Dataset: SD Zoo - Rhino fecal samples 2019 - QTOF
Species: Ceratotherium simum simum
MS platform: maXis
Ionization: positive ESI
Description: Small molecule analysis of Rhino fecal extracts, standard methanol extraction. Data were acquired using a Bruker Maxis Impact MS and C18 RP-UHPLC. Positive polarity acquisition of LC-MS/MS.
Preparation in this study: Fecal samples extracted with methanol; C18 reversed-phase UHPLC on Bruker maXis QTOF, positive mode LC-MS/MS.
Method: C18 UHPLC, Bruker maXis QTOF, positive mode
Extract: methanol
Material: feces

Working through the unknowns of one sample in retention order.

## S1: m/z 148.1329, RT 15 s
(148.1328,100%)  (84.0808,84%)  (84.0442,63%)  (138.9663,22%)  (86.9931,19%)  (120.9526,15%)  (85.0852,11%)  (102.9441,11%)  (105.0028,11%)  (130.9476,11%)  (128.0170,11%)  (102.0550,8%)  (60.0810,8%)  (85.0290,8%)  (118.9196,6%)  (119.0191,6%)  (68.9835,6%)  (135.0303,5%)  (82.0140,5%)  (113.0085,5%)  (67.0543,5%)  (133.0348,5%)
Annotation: Ion formula probably C7H18NO2+.

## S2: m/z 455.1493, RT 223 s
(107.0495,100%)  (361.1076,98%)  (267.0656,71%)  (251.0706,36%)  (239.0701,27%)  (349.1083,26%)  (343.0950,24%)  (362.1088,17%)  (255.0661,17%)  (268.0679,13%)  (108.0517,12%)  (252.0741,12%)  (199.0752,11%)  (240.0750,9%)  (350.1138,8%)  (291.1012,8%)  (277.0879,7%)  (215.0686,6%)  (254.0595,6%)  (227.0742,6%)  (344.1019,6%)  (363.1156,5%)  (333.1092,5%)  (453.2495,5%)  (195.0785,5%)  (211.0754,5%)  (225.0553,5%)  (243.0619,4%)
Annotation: C28H23O6+; most likely C28H22O6 as [M+H]+. No structure assigned. Confidence 0.99.
Fragment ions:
- 107.0495: C7H7O+
- 199.0752: C13H11O2+
- 211.0754: C14H11O2+
- 225.0553: C14H9O3+
- 239.0701: C15H11O3+
- 251.0706: C16H11O3+
- 255.0661: C15H11O4+
- 267.0656: C16H11O4+
- 291.1012: C19H15O3+
- 343.0950: C22H15O4+
- 349.1083: C21H17O5+
- 361.1076: C22H17O5+ (C6H6O lost)
Candidates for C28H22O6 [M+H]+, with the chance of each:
- 12% Ampelopsin F, Oc1ccc(C2c3c(O)cc(O)cc3C3c4c(O)cc(O)cc4C2C3c2ccc(O)cc2)cc1
- 7% Oc1ccc(CC2=C(c3cc(O)cc(O)c3)C(c3ccc(O)cc3)c3c(O)cc(O)cc32)cc1
- 4% Pallidol, Oc1ccc(C2c3c(O)cc(O)cc3C3C(c4ccc(O)cc4)c4c(O)cc(O)cc4C23)cc1
- 3% Ampelopsin D, Oc1ccc(C=C2c3cc(O)cc(O)c3C(c3cc(O)cc(O)c3)C2c2ccc(O)cc2)cc1
- 74% not listed

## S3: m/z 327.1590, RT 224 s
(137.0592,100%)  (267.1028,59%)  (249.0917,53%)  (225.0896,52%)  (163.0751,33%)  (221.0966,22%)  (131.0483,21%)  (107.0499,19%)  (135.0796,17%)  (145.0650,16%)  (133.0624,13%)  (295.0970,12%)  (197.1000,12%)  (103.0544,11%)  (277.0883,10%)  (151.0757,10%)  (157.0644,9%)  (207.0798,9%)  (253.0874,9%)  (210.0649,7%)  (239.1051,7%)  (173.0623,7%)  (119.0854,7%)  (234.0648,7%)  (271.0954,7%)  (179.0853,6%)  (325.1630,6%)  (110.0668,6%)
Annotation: The ion is C20H23O4+. Confidence 1.00.
Fragment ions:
- 103.0544: C8H7+
- 107.0499: C7H7O+
- 119.0854: C9H11+
- 131.0483: C9H7O+
- 135.0796: C9H11O+
- 145.0650: C10H9O+
- 151.0757: C9H11O2+
- 157.0644: C11H9O+
- 163.0751: C10H11O2+
- 179.0853: C14H11+
- 207.0798: C15H11O+
- 221.0966: C16H13O+
- 225.0896: C15H13O2+
- 249.0917: C17H13O2+ (C3H10O2 lost)
- 253.0874: C16H13O3+ (C4H10O lost)
- 267.1028: C17H15O3+ (C3H8O lost)
- 271.0954: C16H15O4+ (C4H8 lost)
Candidates, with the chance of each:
- 20% Secoisolariciresinol, COc1cc(CC(CO)C(CO)Cc2ccc(O)c(OC)c2)ccc1O as [M+H-2H2O]+
- 10% CC=Cc1cc(OC)c2c(c1)C(C)C(c1ccc(O)c(OC)c1)O2 as [M+H]+
- 4% C=CCc1ccc(OOc2ccc(CC=C)cc2OC)c(OC)c1 as [M+H]+
- 66% not listed

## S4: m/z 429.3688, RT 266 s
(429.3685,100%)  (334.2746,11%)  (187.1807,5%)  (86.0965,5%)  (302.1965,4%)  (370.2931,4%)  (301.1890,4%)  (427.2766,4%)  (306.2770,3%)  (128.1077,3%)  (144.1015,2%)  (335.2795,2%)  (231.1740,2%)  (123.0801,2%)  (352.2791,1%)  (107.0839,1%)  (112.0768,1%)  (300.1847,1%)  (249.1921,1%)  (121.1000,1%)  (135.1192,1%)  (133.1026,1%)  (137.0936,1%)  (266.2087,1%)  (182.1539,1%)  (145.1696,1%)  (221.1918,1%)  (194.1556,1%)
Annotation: Low-mass fragments fit 145.1696 C8H21N2+, 128.1077 C7H14NO+, 86.0965 C5H12N+. Formula candidates: C24H49N2O4+ (score 0.34, explains 51%).

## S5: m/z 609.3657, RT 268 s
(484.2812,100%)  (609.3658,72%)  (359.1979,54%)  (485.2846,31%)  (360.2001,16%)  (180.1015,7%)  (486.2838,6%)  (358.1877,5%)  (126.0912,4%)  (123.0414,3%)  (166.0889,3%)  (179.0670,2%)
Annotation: Ion formula probably C34H49N4O6+. Likely class: Tetrapyrroles and derivatives. Confidence 0.66.
Fragment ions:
- 180.1015: C10H14NO2+
- 359.1979: C20H27N2O4+
- 484.2812: C27H38N3O5+
- 609.3658: C34H49N4O6+ precursor

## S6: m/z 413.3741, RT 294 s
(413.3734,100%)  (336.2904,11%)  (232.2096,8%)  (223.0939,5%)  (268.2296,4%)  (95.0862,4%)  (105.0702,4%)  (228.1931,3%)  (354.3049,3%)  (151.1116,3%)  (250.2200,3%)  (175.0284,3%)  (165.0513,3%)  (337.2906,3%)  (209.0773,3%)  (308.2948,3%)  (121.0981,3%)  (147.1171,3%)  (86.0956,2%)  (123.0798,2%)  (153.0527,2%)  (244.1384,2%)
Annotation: Low-mass fragments fit 147.1171 C11H15+, 105.0702 C8H9+, 95.0862 C7H11+, 86.0956 C5H12N+.

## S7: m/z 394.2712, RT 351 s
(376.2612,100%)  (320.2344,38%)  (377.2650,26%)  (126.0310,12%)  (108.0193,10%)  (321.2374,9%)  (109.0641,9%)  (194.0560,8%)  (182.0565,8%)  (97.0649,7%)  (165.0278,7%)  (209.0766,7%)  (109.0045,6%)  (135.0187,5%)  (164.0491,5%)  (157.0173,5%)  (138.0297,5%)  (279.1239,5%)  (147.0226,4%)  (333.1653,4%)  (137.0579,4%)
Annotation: Neutral losses: H2O to 376.2612. Formula candidates: C21H36N3O4+ (score 0.29, explains 74%).

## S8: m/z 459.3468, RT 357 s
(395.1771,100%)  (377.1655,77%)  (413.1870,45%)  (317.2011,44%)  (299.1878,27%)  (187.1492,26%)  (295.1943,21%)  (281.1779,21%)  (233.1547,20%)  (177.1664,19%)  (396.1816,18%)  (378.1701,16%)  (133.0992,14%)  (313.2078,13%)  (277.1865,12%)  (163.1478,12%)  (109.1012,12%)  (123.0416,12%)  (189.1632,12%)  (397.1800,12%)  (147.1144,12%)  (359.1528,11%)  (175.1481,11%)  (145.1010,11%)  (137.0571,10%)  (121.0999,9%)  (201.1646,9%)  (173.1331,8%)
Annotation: The ion is C29H47O4+. This scan alone may not settle the call. Much of the strong signal is not assigned to this ion.
